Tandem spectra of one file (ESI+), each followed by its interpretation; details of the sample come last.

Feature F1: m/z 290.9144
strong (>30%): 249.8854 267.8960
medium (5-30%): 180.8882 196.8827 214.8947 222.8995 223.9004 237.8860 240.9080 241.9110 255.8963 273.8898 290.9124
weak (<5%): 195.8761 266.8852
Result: Likely inorganic or metal-containing ion. (p = 0.80). Retention 0.1 min.

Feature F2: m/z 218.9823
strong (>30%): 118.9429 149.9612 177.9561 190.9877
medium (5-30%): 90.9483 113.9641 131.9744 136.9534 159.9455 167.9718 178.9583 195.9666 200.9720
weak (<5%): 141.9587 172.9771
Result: Likely inorganic or metal-containing ion. (p = 0.80). Retention 0.3 min.

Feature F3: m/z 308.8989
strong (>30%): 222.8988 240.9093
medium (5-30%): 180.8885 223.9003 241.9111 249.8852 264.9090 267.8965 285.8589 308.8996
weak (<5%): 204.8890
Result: Likely inorganic or metal-containing ion. (p = 0.80). Retention 0.3 min.

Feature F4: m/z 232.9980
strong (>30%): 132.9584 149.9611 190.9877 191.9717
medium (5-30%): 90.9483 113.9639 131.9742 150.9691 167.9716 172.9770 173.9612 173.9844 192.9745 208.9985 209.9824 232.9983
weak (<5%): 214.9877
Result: Likely inorganic or metal-containing ion. (p = 0.80). Retention 1.0 min.

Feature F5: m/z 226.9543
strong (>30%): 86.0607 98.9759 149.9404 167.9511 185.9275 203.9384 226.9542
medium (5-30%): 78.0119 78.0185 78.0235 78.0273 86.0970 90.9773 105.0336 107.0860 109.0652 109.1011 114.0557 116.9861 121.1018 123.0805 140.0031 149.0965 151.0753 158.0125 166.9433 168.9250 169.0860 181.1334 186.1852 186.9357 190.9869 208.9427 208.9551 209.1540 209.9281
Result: Precursor loses NH3 to 209.9281, H2O to 208.9427. Retention 1.0 min.

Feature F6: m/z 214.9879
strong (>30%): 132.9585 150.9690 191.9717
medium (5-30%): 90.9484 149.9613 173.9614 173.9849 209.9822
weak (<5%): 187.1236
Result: Likely inorganic or metal-containing ion. (p = 0.80). Retention 2.6 min.

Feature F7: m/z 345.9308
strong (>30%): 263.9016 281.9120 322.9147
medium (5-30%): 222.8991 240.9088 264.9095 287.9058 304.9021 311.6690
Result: Likely inorganic or metal-containing ion. (p = 0.80). Retention 5.9 min.

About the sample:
Mass spectrometer: Q Exactive
Preparation in this study: Culture extracts and standards analysed by LC-MS on a Q Exactive, native mode or chelomics mode with post-column metal (Fe, Cu, Zn) addition.
Run type: standard
Method: with iron addition
Material: siderophore standard mix (apo form)
Project: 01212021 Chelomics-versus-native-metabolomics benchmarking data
